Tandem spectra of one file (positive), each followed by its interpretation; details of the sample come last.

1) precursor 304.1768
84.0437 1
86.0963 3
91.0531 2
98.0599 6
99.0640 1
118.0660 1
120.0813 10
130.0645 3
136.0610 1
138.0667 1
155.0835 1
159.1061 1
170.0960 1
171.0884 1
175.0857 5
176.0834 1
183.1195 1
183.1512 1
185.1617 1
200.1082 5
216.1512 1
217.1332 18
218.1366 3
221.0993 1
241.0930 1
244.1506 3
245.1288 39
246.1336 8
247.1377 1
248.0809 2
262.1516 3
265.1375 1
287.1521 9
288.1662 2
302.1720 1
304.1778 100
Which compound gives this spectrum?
[M+H]+ of C15H21N5O2; probably N=C(N)NCCCC1NC(=O)C(Cc2ccccc2)NC1=O or a near isomer. Confidence 0.72. It comes off at 46 s.
Fragment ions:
- 86.0963 C5H12N+
- 98.0599 C5H8NO+
- 120.0813 C8H10N+ (loss of C7H12N4O2)
- 130.0645 C9H8N+ (loss of C6H14N4O2)
- 175.0857 C10H11N2O+ (loss of C5H11N3O)
- 200.1082 C13H14NO+ (loss of C2H8N4O)
- 217.1332 C13H17N2O+ (loss of C2H5N3O)
- 245.1288 C14H17N2O2+ (loss of CH5N3)
- 287.1521 C15H19N4O2+ (loss of NH3)
Possible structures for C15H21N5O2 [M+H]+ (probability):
- 0.72 N=C(N)NCCCC1NC(=O)C(Cc2ccccc2)NC1=O
- 0.28 other

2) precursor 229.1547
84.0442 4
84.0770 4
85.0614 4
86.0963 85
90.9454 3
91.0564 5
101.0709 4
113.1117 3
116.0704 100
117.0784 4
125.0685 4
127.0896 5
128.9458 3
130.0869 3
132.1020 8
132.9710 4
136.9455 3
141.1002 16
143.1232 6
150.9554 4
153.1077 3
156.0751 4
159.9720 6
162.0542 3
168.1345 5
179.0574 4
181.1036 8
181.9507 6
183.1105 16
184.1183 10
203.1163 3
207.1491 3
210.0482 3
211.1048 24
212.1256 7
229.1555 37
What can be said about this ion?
Likely formula C11H20N2O3 ([M+H]+, ion C11H21N2O3+). Class: Carboxylic acids and derivatives. A better scan would help confirm this. Confidence 0.81. It comes off at 47 s.
Fragment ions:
- 84.0442 C4H6NO+ (loss of C7H15NO2)
- 86.0963 C5H12N+ (loss of C6H9NO3)
- 101.0709 C4H9N2O+ (loss of C7H12O2)
- 116.0704 C5H10NO2+ (loss of C6H11NO)
- 132.1020 C6H14NO2+ (loss of C5H7NO)
- 229.1555 C11H21N2O3+ (precursor)
Possible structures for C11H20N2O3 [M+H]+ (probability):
- 0.13 H-Ile-Pro-OH, CCC(C)C(N)C(=O)N1CCCC1C(=O)O
- 0.07 Leucylproline, CC(C)CC(N)C(=O)N1CCCC1C(=O)O
- 0.80 other

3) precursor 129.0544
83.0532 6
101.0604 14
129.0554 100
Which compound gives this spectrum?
Likely formula C6H8O3 ([M+H]+, ion C6H9O3+). Confidence 0.86. It comes off at 48 s.
Fragment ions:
- 101.0604 C5H9O2+ (loss of CO)
- 129.0554 C6H9O3+ (precursor)

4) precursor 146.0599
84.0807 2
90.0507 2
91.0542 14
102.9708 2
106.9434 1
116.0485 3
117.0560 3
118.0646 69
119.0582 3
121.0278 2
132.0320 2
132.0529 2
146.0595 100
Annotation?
The ion is C9H8NO+. A better scan would help confirm this. Confidence 0.97. It comes off at 48 s.
Fragment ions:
- 91.0542 C7H7+ (loss of C2HNO)
- 118.0646 C8H8N+ (loss of CO)
- 146.0595 C9H8NO+ (precursor)

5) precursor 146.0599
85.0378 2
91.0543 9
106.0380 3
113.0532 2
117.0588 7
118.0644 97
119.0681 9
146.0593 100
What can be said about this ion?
The ion is C9H8NO+. A better scan would help confirm this. Confidence 0.97. It comes off at 49 s.
Fragment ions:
- 91.0543 C7H7+ (loss of C2HNO)
- 118.0644 C8H8N+ (loss of CO)
- 146.0593 C9H8NO+ (precursor)

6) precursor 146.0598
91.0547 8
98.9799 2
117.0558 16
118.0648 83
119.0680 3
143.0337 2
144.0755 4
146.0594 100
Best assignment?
The ion is C9H8NO+. A better scan would help confirm this. Confidence 0.97. It comes off at 50 s.
Fragment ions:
- 91.0547 C7H7+ (loss of C2HNO)
- 118.0648 C8H8N+ (loss of CO)
- 146.0594 C9H8NO+ (precursor)

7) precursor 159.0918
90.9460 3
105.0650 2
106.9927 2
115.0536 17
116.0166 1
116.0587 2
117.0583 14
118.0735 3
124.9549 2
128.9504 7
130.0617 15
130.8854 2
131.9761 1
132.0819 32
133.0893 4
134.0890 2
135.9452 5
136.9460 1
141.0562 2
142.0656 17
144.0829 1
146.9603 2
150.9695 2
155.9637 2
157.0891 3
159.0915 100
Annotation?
Likely formula C10H10N2 ([M+H]+, ion C10H11N2+). A better scan would help confirm this. Confidence 0.76. It comes off at 50 s.
Fragment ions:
- 115.0536 C9H7+ (loss of CH4N2)
- 117.0583 C8H7N+•
- 132.0819 C9H10N+ (loss of HCN)
- 133.0893 C9H11N+•
- 142.0656 C10H8N+ (loss of NH3)
Possible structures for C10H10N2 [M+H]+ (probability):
- 0.13 1,2,3,4-tetrahydropyrrolo[2,3-b]indole, c1ccc2c3c([nH]c2c1)NCC3
- 0.87 other

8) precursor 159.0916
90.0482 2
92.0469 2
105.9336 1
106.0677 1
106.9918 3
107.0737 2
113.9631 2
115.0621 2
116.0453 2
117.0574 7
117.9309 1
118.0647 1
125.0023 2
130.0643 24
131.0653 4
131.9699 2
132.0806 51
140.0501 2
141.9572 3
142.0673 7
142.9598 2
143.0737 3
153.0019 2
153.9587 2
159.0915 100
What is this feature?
The ion is C10H11N2+. A better scan would help confirm this. Confidence 0.98. It comes off at 51 s.
Fragment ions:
- 117.0574 C8H7N+•
- 130.0643 C9H8N+ (loss of CH3N)
- 132.0806 C9H10N+ (loss of HCN)
- 159.0915 C10H11N2+ (precursor)
Possible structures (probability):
- 0.17 1,2,3,4-tetrahydropyrrolo[2,3-b]indole, c1ccc2c3c([nH]c2c1)NCC3 as [M+H]+
- 0.03 2-amino-1-(1H-indol-3-yl)ethanol, NCC(O)c1c[nH]c2ccccc12 as [M+H-H2O]+
- 0.80 other

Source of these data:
Species named by the depositors: Homo sapiens
MS platform: maXis
Strain: Prevotella sp. F0108
Method: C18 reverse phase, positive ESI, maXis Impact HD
Material: culture supernatant
Extract: SPE, 100% methanol elution
Medium: reinforced clostridial medium
Setting: anaerobic
Data set: HMP cultures full set
Repository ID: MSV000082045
